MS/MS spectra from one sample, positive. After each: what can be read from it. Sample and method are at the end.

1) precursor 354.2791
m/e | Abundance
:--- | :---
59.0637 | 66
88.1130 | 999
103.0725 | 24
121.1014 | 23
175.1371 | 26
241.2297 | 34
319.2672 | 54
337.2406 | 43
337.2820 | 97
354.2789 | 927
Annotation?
Ranked ion formulas (unconfirmed): C24H36NO+ (37% of fragment height). Top candidate: [M+H]+ of C24H35NO. Small ions: 88.1130 C5H14N+. Observed at 1.1 min.

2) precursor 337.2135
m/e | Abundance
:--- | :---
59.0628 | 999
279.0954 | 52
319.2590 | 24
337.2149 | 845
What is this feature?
Tentative composition C18H34KO3+. Another ion of the same compound would help confirm this. Observed at 1.1 min.

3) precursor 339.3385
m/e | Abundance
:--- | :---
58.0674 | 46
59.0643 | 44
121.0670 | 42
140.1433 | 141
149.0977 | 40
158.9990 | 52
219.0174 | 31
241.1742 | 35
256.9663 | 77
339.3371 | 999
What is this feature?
Small ions: 140.1433 C9H18N+. Observed at 0.9 min.

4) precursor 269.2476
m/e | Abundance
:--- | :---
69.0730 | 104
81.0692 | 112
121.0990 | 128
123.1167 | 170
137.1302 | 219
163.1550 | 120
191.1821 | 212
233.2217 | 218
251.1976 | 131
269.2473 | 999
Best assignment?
Tentative composition C17H33O2+. A better scan would help confirm this. Observed at 1.1 min.

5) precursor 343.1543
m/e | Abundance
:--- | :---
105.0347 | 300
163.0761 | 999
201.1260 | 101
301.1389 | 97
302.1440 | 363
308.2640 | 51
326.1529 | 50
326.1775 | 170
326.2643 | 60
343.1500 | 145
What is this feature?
[M+H]+ of C20H22O5; probably Di(propylene glycol) dibenzoate, CC(COCC(C)OC(=O)c1ccccc1)OC(=O)c1ccccc1 or a near isomer. A better scan would help confirm this. Estimated probability 0.71. Observed at 1.0 min.
Peak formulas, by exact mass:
163.0761 C10H11O2+
Candidates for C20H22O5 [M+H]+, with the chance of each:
0.38 Di(propylene glycol) dibenzoate, CC(COCC(C)OC(=O)c1ccccc1)OC(=O)c1ccccc1
0.05 2-(2-benzoyloxypropoxy)propyl benzoate, CC(COC(=O)c1ccccc1)OCC(C)OC(=O)c1ccccc1
0.04 3-(3-benzoyloxypropoxy)propyl benzoate, O=C(OCCCOCCCOC(=O)c1ccccc1)c1ccccc1
0.03 3-(2-benzoyloxypropoxy)propyl benzoate, CC(COCCCOC(=O)c1ccccc1)OC(=O)c1ccccc1
0.50 something else

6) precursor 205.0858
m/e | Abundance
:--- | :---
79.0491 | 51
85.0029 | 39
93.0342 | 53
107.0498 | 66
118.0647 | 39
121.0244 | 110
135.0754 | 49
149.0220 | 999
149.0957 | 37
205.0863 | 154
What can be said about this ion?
The ion is C12H13O3+. A better scan would help confirm this. Observed at 1.1 min.

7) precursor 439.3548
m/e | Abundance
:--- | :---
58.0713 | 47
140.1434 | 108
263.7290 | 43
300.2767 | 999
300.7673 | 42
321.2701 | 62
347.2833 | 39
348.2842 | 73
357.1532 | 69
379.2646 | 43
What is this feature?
Ranked ion formulas (unconfirmed): C25H47N2O4+ (36% of fragment height). Small ions: 140.1434 C9H18N+. Observed at 0.9 min.

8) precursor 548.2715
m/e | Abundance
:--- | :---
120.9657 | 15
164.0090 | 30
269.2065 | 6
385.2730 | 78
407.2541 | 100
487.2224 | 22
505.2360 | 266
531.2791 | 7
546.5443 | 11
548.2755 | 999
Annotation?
Tentative composition C27H44NNaO7P+. A better scan would help confirm this. Observed at 1.3 min.

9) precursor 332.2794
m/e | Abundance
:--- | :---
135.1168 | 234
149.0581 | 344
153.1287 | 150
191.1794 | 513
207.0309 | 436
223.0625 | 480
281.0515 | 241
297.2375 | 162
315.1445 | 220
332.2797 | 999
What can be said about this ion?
Tentative composition C18H38NO4+. A better scan would help confirm this. Observed at 0.9 min.

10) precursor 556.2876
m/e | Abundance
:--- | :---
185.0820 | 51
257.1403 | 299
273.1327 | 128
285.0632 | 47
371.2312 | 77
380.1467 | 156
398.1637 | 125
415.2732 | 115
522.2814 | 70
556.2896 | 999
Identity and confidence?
Tentative composition C29H43NNaO8+. Another ion of the same compound would help confirm this. Estimated probability 0.54. Observed at 1.3 min.
Peak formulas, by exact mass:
185.0820 C9H13O4+
257.1403 C16H19NO2+•
273.1327 C13H21O6+
285.0632 C15H11NO5+•
371.2312 C19H33NO6+•
380.1467 C20H23NNaO5+
415.2732 C25H37NO4+•
556.2896 C29H43NNaO8+ precursor

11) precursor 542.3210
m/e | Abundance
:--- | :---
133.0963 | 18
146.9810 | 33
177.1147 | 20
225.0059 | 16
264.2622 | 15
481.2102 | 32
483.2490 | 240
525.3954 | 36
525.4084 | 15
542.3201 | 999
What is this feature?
C26H50NNaO7P+; most likely C26H50NO7P as [M+Na]+. No structure assigned. Likely class: Glycerophospholipids. A better scan would help confirm this. Estimated probability 0.89. Observed at 1.3 min.
Peak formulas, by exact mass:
146.9810 C2H5NaO4P+
483.2490 C23H41NaO7P+ (C3H9N lost)
542.3201 C26H50NNaO7P+ precursor

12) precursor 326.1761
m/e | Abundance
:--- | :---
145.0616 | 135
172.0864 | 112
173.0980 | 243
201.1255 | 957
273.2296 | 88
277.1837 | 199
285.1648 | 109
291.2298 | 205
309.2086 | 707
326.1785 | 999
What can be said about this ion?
No confident match or formula. Observed at 1.0 min.

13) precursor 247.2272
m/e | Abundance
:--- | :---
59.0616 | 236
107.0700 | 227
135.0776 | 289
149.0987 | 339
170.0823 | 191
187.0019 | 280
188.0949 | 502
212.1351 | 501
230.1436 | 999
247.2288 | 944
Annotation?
Small ions: 107.0700 C4H11O3+. Observed at 1.2 min.

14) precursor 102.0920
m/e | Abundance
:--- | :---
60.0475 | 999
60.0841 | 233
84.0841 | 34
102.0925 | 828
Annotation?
Tentative composition C5H12NO+. Observed at 1.1 min.

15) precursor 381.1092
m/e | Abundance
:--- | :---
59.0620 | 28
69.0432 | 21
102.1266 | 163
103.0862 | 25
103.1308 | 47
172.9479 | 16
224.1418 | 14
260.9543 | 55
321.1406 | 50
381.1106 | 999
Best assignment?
Small ions: 103.0862 C4H11N2O+. Observed at 1.0 min.

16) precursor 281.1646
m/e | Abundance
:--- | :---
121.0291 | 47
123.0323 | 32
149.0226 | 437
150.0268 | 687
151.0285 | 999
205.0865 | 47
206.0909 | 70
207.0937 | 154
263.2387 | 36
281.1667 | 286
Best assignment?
Tentative composition C16H23O4+. What was isolated is the M+2 isotope of that ion. Observed at 1.0 min.

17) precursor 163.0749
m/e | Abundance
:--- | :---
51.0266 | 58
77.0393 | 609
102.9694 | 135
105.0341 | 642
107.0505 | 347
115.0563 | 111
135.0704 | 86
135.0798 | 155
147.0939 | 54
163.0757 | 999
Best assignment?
The ion is C10H11O2+. A better scan would help confirm this. Estimated probability 0.92. Observed at 1.0 min.
Peak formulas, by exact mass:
77.0393 C6H5+ (C4H6O2 lost)
105.0341 C7H5O+ (C3H6O lost)
135.0798 C9H11O+ (CO lost)
163.0757 C10H11O2+ precursor

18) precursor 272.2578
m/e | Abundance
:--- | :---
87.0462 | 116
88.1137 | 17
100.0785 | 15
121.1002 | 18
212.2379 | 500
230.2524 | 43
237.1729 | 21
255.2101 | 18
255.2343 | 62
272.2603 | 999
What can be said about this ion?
The ion is C16H34NO2+. A better scan would help confirm this. Estimated probability 0.95. Observed at 1.3 min.
Peak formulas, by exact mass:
212.2379 C14H30N+ (C2H4O2 lost)
272.2603 C16H34NO2+ precursor

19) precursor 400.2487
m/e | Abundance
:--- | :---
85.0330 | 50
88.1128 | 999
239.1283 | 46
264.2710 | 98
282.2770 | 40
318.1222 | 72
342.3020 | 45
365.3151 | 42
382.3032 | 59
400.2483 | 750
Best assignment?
Ranked ion formulas (unconfirmed): C24H34NO4+ (29% of fragment height). Small ions: 88.1128 C5H14N+. Observed at 1.1 min.

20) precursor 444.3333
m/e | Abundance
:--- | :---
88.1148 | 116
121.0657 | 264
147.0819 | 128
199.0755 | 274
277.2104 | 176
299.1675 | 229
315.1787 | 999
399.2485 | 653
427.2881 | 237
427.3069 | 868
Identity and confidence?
[M+NH4]+ of C24H42O6; best candidate, uncertain: CC(C)(C)CC(C)(C)c1ccc(OCCOCCOCCOCCOCCO)cc1. A better scan would help confirm this. Estimated probability 0.61. Observed at 1.2 min.
Peak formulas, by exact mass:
121.0657 C8H9O+
199.0755 C13H11O2+
315.1787 C16H27O6+
427.3069 C24H43O6+ (NH3 lost)
Candidates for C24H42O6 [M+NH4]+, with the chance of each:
0.61 CC(C)(C)CC(C)(C)c1ccc(OCCOCCOCCOCCOCCO)cc1
0.39 something else

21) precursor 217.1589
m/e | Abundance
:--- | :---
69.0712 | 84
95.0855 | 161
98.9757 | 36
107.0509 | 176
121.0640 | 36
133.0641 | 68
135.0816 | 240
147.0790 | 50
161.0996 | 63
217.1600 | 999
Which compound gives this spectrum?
Small ions: 95.0855 C7H11+. Observed at 0.9 min.

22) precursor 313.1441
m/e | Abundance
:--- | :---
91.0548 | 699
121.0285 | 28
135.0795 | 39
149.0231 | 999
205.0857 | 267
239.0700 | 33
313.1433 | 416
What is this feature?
[M+H]+ of C19H20O4; probably Benzyl butyl phthalate, CCCCOC(=O)c1ccccc1C(=O)OCc1ccccc1 or a near isomer. Likely class: Benzene and substituted derivatives. Estimated probability 0.72. Observed at 1.1 min.
Peak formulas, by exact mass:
91.0548 C7H7+
149.0231 C8H5O3+
205.0857 C12H13O3+
313.1433 C19H21O4+ precursor
Candidates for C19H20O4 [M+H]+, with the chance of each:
0.72 Benzyl butyl phthalate, CCCCOC(=O)c1ccccc1C(=O)OCc1ccccc1
0.28 something else

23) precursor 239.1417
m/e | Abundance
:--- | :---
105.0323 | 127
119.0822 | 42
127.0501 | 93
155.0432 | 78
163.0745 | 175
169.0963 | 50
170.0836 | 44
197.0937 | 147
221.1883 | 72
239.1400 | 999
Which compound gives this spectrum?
Tentative composition C15H20NaO+. Another ion of the same compound would help confirm this. Observed at 1.0 min.

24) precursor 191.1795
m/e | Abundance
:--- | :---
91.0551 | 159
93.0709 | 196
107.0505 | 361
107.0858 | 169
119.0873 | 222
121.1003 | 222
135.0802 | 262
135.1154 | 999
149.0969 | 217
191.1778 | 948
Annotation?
Small ions: 107.0858 C8H11+, 91.0551 C7H7+. Observed at 0.9 min.

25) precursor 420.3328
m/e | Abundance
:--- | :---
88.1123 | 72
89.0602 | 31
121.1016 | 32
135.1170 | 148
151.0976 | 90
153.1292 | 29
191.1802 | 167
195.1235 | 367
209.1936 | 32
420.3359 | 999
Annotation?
Ranked ion formulas (unconfirmed): C22H46NO6+ (58% of fragment height). Small ions: 135.1170 C10H15+, 121.1016 C9H13+, 89.0602 C4H9O2+, 88.1123 C5H14N+. Observed at 0.9 min.

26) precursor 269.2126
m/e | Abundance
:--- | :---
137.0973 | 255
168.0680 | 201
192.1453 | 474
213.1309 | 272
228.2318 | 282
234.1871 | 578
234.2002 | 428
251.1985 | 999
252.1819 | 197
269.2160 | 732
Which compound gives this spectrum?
Unknown. Observed at 0.9 min.

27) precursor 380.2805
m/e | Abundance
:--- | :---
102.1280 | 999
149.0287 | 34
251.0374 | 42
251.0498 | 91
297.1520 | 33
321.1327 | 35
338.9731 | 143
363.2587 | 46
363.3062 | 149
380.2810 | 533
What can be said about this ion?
Tentative composition C22H38NO4+. A better scan would help confirm this. Estimated probability 0.64. Observed at 1.0 min.
Peak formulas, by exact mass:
102.1280 C6H16N+
380.2810 C22H38NO4+ precursor

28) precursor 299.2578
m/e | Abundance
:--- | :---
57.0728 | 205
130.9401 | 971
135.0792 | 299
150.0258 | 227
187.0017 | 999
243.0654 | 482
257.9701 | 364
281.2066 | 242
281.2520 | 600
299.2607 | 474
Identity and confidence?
C18H35O3+; most likely C18H34O3 as [M+H]+. No structure assigned. Observed at 1.1 min.

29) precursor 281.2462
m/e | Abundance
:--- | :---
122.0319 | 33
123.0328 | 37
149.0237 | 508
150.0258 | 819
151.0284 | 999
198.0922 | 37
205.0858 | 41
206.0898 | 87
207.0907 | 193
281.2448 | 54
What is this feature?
Tentative composition C18H33O2+. Another ion of the same compound would help confirm this. Much of the strong signal is not assigned to this ion. Observed at 1.4 min.

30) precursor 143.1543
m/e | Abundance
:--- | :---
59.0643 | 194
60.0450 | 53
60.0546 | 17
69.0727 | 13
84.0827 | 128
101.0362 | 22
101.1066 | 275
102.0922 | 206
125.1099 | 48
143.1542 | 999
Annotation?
Tentative composition C8H19N2+. A better scan would help confirm this. Observed at 1.1 min.

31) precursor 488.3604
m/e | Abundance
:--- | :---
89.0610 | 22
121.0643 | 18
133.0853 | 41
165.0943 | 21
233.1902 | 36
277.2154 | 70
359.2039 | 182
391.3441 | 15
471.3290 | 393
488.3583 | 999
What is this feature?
Tentative composition C26H50NO7+. A better scan would help confirm this. Observed at 1.2 min.

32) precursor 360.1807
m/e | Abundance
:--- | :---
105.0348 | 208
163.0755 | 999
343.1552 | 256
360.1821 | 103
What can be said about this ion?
[M+NH4]+ of C20H22O5; a weak lead is Di(propylene glycol) dibenzoate, CC(COCC(C)OC(=O)c1ccccc1)OC(=O)c1ccccc1 or something close to it. Estimated probability 0.58. Observed at 1.0 min.
Peak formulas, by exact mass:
163.0755 C10H11O2+
343.1552 C20H23O5+ (NH3 lost)
360.1821 C20H26NO5+ precursor
Candidates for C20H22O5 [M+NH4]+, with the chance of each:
0.40 Di(propylene glycol) dibenzoate, CC(COCC(C)OC(=O)c1ccccc1)OC(=O)c1ccccc1
0.08 3-(3-benzoyloxypropoxy)propyl benzoate, O=C(OCCCOCCCOC(=O)c1ccccc1)c1ccccc1
0.04 2-(2-benzoyloxypropoxy)propyl benzoate, CC(COC(=O)c1ccccc1)OCC(C)OC(=O)c1ccccc1
0.03 2-(1-benzoyloxypropan-2-yloxy)propyl benzoate, CC(COC(=O)c1ccccc1)OC(C)COC(=O)c1ccccc1
0.45 something else

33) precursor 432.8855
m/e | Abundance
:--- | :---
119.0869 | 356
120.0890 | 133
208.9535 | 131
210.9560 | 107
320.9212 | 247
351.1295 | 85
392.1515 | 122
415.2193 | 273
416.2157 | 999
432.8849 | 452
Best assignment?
Reads as inorganic or metal-containing ion. A better scan would help confirm this. Estimated probability 0.77. Observed at 0.9 min.

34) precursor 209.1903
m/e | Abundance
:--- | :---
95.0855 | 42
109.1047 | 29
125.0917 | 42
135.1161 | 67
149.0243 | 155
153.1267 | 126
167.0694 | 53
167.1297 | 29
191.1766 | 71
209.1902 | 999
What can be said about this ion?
Tentative composition C14H25O+. A better scan would help confirm this. Observed at 0.9 min.

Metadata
Organism: Mus musculus
Study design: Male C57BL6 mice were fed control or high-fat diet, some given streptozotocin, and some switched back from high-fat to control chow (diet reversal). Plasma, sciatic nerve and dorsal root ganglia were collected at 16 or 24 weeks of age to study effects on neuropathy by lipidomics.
Time: 16 weeks of age
Strain: C57BL/6
Treatment: high-fat diet plus streptozotocin
Material: dorsal root ganglia
Dataset: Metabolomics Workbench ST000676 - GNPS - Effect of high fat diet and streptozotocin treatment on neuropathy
